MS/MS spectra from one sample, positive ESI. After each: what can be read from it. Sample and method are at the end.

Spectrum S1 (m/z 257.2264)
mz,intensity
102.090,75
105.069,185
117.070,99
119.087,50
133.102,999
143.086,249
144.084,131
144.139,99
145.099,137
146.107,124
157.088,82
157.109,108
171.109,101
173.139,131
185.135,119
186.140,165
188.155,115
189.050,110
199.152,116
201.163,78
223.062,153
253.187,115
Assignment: Ion formula probably C19H29+. Possibly formed in the source. Retention time: 7.0 min.
Annotated peaks: 105.069: C8H9+; 117.070: C9H9+; 133.102: C10H13+; 143.086: C11H11+; 201.163: C15H21+ (loss of C4H8)

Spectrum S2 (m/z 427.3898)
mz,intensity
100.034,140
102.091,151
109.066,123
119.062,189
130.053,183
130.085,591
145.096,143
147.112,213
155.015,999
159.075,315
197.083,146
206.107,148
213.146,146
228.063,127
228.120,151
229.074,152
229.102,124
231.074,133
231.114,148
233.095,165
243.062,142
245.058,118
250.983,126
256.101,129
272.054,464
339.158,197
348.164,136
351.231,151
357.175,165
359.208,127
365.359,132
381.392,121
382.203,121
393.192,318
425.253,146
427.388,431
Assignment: By mass alone: 147.112 C6H15N2O2+, 145.096 C6H13N2O2+, 109.066 C7H9O+. Retention time: 6.7 min.

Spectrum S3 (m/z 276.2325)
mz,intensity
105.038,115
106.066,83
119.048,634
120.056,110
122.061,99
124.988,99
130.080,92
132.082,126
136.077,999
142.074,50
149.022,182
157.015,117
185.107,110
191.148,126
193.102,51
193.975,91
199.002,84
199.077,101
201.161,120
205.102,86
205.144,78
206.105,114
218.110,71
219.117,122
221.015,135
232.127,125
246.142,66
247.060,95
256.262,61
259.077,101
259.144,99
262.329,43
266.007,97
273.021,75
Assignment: Ion formula probably C18H30NO+. Retention time: 6.6 min.

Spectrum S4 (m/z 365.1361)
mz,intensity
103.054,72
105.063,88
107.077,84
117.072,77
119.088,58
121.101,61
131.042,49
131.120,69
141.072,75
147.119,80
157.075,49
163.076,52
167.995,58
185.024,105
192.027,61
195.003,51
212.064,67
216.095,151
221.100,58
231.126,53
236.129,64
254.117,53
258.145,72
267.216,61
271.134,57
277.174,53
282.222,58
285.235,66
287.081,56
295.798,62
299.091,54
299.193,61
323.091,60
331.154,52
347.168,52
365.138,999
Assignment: Composition C20H22NaO5+; not identified further. This ion alone may not settle the call. Retention time: 6.2 min.

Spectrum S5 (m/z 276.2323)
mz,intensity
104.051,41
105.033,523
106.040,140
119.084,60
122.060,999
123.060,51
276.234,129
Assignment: Likely formula C18H29NO ([M+H]+, ion C18H30NO+). Class: Benzene and substituted derivatives. Retention time: 6.9 min.
Annotated peaks: 105.033: C7H5O+; 119.084: C9H11+; 122.060: C7H8NO+; 276.234: C18H30NO+ precursor

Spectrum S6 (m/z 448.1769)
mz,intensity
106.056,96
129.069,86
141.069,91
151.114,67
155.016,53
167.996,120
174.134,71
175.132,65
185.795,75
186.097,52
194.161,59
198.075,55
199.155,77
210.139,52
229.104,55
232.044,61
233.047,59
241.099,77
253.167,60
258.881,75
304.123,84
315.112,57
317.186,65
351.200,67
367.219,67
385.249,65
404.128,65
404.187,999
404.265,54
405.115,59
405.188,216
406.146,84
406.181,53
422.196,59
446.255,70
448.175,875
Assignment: Ranked ion formulas (unconfirmed): C26H27ClN3O2+ 0.15. Losses from the precursor: CO2 to 404.187. Retention time: 6.6 min.

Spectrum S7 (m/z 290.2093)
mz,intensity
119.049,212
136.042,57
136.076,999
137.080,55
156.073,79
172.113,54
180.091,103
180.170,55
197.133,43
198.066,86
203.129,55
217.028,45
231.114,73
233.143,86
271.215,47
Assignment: Ranked ion formulas (unconfirmed): C18H28NO2+ 0.36. Retention time: 6.9 min.

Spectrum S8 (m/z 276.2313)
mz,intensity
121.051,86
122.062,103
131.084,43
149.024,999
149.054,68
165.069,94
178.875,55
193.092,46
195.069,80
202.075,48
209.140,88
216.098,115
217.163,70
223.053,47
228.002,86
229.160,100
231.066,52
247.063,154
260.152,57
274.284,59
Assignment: Ion formula probably C18H30NO+. This scan alone may not settle the call. Much of the strong signal is not assigned to this ion. Retention time: 6.5 min.

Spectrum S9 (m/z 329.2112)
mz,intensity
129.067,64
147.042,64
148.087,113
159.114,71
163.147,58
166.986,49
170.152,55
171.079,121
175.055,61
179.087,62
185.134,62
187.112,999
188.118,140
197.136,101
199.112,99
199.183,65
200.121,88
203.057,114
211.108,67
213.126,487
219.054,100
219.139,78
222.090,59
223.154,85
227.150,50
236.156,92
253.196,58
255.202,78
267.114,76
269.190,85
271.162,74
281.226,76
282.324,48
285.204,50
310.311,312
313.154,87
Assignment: Likely formula C21H28O3 ([M+H]+, ion C21H29O3+). Retention time: 6.7 min.
Annotated peaks: 163.147: C12H19+; 171.079: C12H11O+; 179.087: C14H11+; 187.112: C13H15O+; 199.112: C14H15O+; 213.126: C15H17O+; 219.139: C14H19O2+; 253.196: C19H25+ (loss of C2H4O3); 269.190: C19H25O+ (loss of C2H4O2)
Chance of each structure for C21H28O3 [M+H]+: methyl 7-oxodehydroabietate, COC(=O)C1(C)CCCC2(C)c3ccc(C(C)C)cc3C(=O)CC12, p=0.29; COC(=O)C1(C)CCCC2(C)c3cc(O)c(C(C)C)cc3C=CC12, p=0.05; CCC1(C(=O)O)CCCC2(C)c3ccc(C(C)C)cc3C(=O)CC12, p=0.04; none of these, p=0.62

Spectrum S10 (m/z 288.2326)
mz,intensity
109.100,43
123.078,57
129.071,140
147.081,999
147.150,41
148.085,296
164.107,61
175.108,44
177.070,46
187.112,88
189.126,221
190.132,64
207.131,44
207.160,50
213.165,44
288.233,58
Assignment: Ion formula probably C19H30NO+. Retention time: 6.2 min.
Annotated peaks: 109.100: C8H13+; 147.081: C10H11O+; 164.107: C10H14NO+; 187.112: C13H15O+; 189.126: C13H17O+ (loss of C6H13N); 213.165: C16H21+ (loss of C3H9NO); 288.233: C19H30NO+ precursor

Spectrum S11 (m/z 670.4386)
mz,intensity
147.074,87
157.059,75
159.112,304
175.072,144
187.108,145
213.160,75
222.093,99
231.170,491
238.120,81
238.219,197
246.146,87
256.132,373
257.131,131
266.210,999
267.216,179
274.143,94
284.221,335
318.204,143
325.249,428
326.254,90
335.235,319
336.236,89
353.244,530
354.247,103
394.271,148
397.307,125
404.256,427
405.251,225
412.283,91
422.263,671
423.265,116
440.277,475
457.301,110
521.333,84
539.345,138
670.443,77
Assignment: Tentatively Stephensiolide I, CCCCCCCCCCCC(=O)NC1C(=O)NC(CO)C(=O)NC(CO)C(=O)NC(C(C)C)C(=O)NC(C(C)CC)C(=O)OC1C or a related isomer (C33H59N5O9, [M+H]+). Class: Peptidomimetics. Retention time: 6.5 min.
Annotated peaks: 159.112: C7H15N2O2+; 175.072: C6H11N2O4+; 187.108: C8H15N2O3+; 213.160: C11H21N2O2+; 231.170: C11H23N2O3+; 256.132: C16H18NO2+; 257.131: C20H17+; 266.210: C16H28NO2+; 267.216: C14H27N4O+; 274.143: C16H20NO3+; 284.221: C16H30NO3+; 335.235: C24H31O+; 394.271: C21H36N3O4+; 404.256: C22H34N3O4+; 412.283: C21H38N3O5+; 440.277: C22H38N3O6+; 457.301: C22H41N4O6+; 670.443: C33H60N5O9+ precursor
Chance of each structure for C33H59N5O9 [M+H]+: Stephensiolide I, CCCCCCCCCCCC(=O)NC1C(=O)NC(CO)C(=O)NC(CO)C(=O)NC(C(C)C)C(=O)NC(C(C)CC)C(=O)OC1C, p=0.27; none of these, p=0.73

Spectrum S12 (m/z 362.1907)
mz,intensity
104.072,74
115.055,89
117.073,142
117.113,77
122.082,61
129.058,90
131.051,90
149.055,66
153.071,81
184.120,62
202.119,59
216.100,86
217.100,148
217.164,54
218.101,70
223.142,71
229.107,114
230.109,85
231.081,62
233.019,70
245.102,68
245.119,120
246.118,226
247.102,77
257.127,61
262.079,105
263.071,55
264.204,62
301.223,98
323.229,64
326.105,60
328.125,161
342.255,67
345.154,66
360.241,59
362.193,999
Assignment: By mass alone: 117.113 C4H13N4+, 115.055 C9H7+, 104.072 C4H10NO2+. Retention time: 6.1 min.

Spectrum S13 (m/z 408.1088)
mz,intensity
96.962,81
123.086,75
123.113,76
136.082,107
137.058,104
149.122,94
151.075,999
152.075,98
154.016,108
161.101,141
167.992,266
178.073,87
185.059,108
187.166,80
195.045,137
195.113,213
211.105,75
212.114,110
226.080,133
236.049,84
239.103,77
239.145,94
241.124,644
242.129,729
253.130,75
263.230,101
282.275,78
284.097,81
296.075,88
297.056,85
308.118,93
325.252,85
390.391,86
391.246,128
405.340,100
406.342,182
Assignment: Unknown. Retention time: 7.0 min.

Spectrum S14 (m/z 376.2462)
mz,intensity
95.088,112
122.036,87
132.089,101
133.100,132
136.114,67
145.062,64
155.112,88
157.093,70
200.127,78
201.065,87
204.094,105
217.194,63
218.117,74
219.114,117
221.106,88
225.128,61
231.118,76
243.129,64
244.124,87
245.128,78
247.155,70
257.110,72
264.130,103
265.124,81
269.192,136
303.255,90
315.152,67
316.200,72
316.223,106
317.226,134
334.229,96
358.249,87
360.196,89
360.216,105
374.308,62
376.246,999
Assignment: Ion formula probably C22H34NO4+. This scan alone may not settle the call. Retention time: 6.9 min.

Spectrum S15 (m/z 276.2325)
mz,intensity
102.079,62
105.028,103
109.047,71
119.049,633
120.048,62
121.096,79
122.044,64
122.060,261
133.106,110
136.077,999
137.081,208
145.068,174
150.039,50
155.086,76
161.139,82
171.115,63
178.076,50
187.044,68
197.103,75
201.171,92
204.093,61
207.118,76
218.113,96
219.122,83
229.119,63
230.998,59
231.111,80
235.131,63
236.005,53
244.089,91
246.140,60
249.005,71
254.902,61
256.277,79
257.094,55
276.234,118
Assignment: Likely formula C18H29NO ([M+H]+, ion C18H30NO+). Retention time: 6.7 min.
Annotated peaks: 119.049: C8H7O+; 122.060: C7H8NO+; 136.077: C8H10NO+; 276.234: C18H30NO+ precursor

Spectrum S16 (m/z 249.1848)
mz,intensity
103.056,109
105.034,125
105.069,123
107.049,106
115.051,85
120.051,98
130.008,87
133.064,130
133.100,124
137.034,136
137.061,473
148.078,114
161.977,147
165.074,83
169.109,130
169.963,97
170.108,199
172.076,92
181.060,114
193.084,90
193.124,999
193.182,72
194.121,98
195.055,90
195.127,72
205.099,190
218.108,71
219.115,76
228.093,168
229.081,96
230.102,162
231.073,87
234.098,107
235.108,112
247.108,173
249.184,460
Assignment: Ion formula probably C16H25O2+. Much of the strong signal is not assigned to this ion. Retention time: 6.1 min.

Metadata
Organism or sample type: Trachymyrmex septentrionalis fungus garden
Acquired on: maXis
Study design: Fungus gardens of the ant Trachymyrmex septentrionalis were extracted and profiled by LC-MS/MS for metabolomics. Samples are numbered fungus garden extracts with no explicit treatment groups, alongside methanol blanks and standard mixes.
Material: fungus garden
Extract: DCM:MeOH 2:1
Method: C18 UHPLC, maXis Q-TOF ESI
Project: 20180213 NSF FGA metadata MassIVE
MassIVE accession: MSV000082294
